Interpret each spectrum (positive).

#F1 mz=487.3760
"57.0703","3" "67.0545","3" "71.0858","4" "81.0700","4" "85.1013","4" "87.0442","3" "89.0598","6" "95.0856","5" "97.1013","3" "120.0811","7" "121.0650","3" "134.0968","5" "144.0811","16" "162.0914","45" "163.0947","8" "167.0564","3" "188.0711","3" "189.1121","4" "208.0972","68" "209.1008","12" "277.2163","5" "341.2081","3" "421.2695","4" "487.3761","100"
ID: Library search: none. No formula scored well. By mass alone: 144.0811 C10H10N+, 134.0968 C9H12N+, 120.0811 C8H10N+, 95.0856 C7H11+, 89.0598 C4H9O2+, 85.1013 C6H13+, 81.0700 C6H9+, 71.0858 C5H11+. tR 5.8 min.

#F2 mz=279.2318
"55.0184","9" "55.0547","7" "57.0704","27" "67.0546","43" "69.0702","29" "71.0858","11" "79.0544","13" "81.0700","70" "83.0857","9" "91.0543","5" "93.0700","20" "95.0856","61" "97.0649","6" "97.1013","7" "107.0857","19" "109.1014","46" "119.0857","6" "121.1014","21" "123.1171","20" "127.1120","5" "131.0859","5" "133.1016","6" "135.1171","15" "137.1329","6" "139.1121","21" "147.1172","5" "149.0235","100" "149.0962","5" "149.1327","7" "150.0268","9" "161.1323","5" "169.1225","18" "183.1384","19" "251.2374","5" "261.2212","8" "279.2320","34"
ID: Ion formula C18H31O2+; adduct and structure open. Class: Fatty Acyls. tR 5.8 min.
Peak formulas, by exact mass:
  m/z 279.2320 precursor
  m/z 261.2212 C18H29O+
  m/z 251.2374 C17H31O+
  m/z 183.1384 C11H19O2+
  m/z 169.1225 C10H17O2+
  m/z 161.1323 C12H17+
  m/z 149.1327 C11H17+
  m/z 149.0962 C10H13O+
  m/z 147.1172 C11H15+
  m/z 139.1121 C9H15O+
  m/z 137.1329 C10H17+
  m/z 135.1171 C10H15+
  m/z 133.1016 C10H13+
  m/z 131.0859 C10H11+
  m/z 127.1120 C8H15O+
  m/z 123.1171 C9H15+
  m/z 121.1014 C9H13+
  m/z 119.0857 C9H11+
  m/z 109.1014 C8H13+
  m/z 107.0857 C8H11+
  m/z 97.1013 C7H13+
  m/z 97.0649 C6H9O+
  m/z 95.0856 C7H11+
  m/z 93.0700 C7H9+
  m/z 91.0543 C7H7+
  m/z 83.0857 C6H11+
  m/z 81.0700 C6H9+
  m/z 79.0544 C6H7+
  m/z 71.0858 C5H11+
  m/z 69.0702 C5H9+
  m/z 67.0546 C5H7+
  m/z 57.0704 C4H9+
  m/z 55.0547 C4H7+
  m/z 55.0184 C3H3O+

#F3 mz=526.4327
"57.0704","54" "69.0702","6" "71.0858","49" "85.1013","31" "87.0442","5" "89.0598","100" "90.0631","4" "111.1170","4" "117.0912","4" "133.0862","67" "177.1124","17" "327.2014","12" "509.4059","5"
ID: Tentatively CCCCCCCCCCCCCOCCOCCOCCOCCOCCOCCOCCO or a related isomer (C27H56O8, [M+NH4]+). Class: Organooxygen compounds. tR 5.9 min.
Peak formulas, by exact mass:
  m/z 509.4059 C27H57O8+
  m/z 327.2014 C14H31O8+
  m/z 117.0912 C6H13O2+
  m/z 111.1170 C8H15+
  m/z 87.0442 C4H7O2+
  m/z 85.1013 C6H13+
  m/z 71.0858 C5H11+
  m/z 69.0702 C5H9+
  m/z 57.0704 C4H9+
Candidates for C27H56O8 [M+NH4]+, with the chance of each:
  CCCCCCCCCCCCCOCCOCCOCCOCCOCCOCCOCCO: 69%
  CC(C)CCCCCCCCCCOCCOCCOCCOCCOCCOCCOCCO: 4%
  other: 27%

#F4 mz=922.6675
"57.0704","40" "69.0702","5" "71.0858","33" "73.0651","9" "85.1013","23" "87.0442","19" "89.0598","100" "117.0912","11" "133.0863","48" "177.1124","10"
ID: Tentatively CCCCCCCCCCCCCOCCOCCOCCOCCOCCOCCOCCOCCOCCOCCOCCOCCOCCOCCOCCOCCO or a related isomer (C45H92O17, [M+NH4]+). tR 5.8 min.
Peak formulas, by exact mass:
  m/z 177.1124 C8H17O4+
  m/z 133.0863 C6H13O3+
  m/z 117.0912 C6H13O2+
  m/z 89.0598 C4H9O2+
  m/z 87.0442 C4H7O2+
  m/z 85.1013 C6H13+
  m/z 73.0651 C4H9O+
  m/z 71.0858 C5H11+
  m/z 69.0702 C5H9+
  m/z 57.0704 C4H9+
Candidates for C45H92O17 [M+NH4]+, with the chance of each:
  CCCCCCCCCCCCCOCCOCCOCCOCCOCCOCCOCCOCCOCCOCCOCCOCCOCCOCCOCCOCCO: 33%
  CC(C)CCCCCCCCCCOCCOCCOCCOCCOCCOCCOCCOCCOCCOCCOCCOCCOCCOCCOCCOCCO: 9%
  other: 58%

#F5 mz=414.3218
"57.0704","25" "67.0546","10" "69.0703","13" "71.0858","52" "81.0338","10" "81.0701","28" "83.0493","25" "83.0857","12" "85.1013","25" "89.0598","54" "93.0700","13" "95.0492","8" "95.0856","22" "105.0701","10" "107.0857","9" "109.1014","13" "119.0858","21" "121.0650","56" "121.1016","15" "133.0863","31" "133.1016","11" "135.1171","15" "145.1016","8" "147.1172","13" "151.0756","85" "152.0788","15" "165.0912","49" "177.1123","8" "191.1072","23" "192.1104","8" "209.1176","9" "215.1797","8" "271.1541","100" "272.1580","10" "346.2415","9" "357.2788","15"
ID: Ion C23H44NO5+, likely [M+NH4]+ of C23H40O5; structure open. A better scan would help confirm this. tR 5.9 min.
Peak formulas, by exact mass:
  m/z 271.1541 C14H23O5+
  m/z 215.1797 C16H23+
  m/z 209.1176 C12H17O3+
  m/z 191.1072 C12H15O2+
  m/z 165.0912 C10H13O2+
  m/z 151.0756 C9H11O2+
  m/z 147.1172 C11H15+
  m/z 145.1016 C11H13+
  m/z 135.1171 C10H15+
  m/z 133.1016 C10H13+
  m/z 121.1016 C9H13+
  m/z 121.0650 C8H9O+
  m/z 119.0858 C9H11+
  m/z 109.1014 C8H13+
  m/z 107.0857 C8H11+
  m/z 105.0701 C8H9+
  m/z 95.0856 C7H11+
  m/z 95.0492 C6H7O+
  m/z 93.0700 C7H9+
  m/z 85.1013 C6H13+
  m/z 83.0857 C6H11+
  m/z 83.0493 C5H7O+
  m/z 81.0701 C6H9+
  m/z 81.0338 C5H5O+
  m/z 71.0858 C5H11+
  m/z 69.0703 C5H9+
  m/z 67.0546 C5H7+
  m/z 57.0704 C4H9+

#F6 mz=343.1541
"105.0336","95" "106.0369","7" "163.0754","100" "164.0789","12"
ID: Tentatively Di(propylene glycol) dibenzoate, CC(COCC(C)OC(=O)c1ccccc1)OC(=O)c1ccccc1 (C20H22O5, [M+H]+). Class: Benzene and substituted derivatives. tR 5.8 min.
Peak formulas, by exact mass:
  m/z 163.0754 C10H11O2+
  m/z 105.0336 C7H5O+
Candidates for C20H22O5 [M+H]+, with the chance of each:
  Di(propylene glycol) dibenzoate, CC(COCC(C)OC(=O)c1ccccc1)OC(=O)c1ccccc1: 61%
  2-(2-benzoyloxypropoxy)propyl benzoate, CC(COC(=O)c1ccccc1)OCC(C)OC(=O)c1ccccc1: 11%
  3-(3-benzoyloxypropoxy)propyl benzoate, O=C(OCCCOCCCOC(=O)c1ccccc1)c1ccccc1: 10%
  2-(1-benzoyloxypropan-2-yloxy)propyl benzoate, CC(COC(=O)c1ccccc1)OC(C)COC(=O)c1ccccc1: 9%
  other: 9%

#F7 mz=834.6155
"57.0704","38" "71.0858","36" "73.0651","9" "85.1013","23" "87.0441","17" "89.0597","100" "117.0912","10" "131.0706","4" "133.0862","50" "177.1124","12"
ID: Ion C41H88NO15+, likely [M+NH4]+ of C41H84O15; structure open. Class: Organooxygen compounds. tR 5.9 min.
Peak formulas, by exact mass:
  m/z 177.1124 C8H17O4+
  m/z 133.0862 C6H13O3+
  m/z 131.0706 C6H11O3+
  m/z 117.0912 C6H13O2+
  m/z 89.0597 C4H9O2+
  m/z 87.0441 C4H7O2+
  m/z 85.1013 C6H13+
  m/z 73.0651 C4H9O+
  m/z 71.0858 C5H11+
  m/z 57.0704 C4H9+
Candidates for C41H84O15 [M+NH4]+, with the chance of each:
  CCCCCCCCCCCCCOCCOCCOCCOCCOCCOCCOCCOCCOCCOCCOCCOCCOCCOCCO: 28%
  CC(C)CCCCCCCCCCOCCOCCOCCOCCOCCOCCOCCOCCOCCOCCOCCOCCOCCOCCO: 6%
  other: 66%

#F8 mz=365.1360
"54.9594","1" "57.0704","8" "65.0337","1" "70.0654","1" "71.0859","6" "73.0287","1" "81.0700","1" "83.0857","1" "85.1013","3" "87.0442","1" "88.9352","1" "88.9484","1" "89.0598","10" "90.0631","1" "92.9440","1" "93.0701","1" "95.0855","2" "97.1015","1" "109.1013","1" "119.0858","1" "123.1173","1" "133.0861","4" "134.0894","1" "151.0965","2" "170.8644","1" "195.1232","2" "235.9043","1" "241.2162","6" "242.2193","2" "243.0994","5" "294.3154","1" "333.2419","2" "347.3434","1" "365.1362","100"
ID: Ion C20H22NaO5+, likely [M+Na]+ of C20H22O5; structure open. A better scan would help confirm this. tR 5.8 min.
Peak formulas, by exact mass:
  m/z 365.1362 precursor
  m/z 243.0994 C13H16NaO3+
  m/z 151.0965 C6H15O4+
  m/z 123.1173 C9H15+
  m/z 119.0858 C9H11+
  m/z 109.1013 C8H13+
  m/z 97.1015 C7H13+
  m/z 95.0855 C7H11+
  m/z 93.0701 C7H9+
  m/z 87.0442 C4H7O2+
  m/z 85.1013 C6H13+
  m/z 83.0857 C6H11+
  m/z 81.0700 C6H9+
  m/z 73.0287 C3H5O2+
  m/z 71.0859 C5H11+
  m/z 57.0704 C4H9+
Candidates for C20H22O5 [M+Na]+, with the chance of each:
  3-(3-benzoyloxypropoxy)propyl benzoate, O=C(OCCCOCCCOC(=O)c1ccccc1)c1ccccc1: 33%
  other: 67%

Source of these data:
Sample origin: Homo sapiens
Mass spectrometer: Q Exactive
Study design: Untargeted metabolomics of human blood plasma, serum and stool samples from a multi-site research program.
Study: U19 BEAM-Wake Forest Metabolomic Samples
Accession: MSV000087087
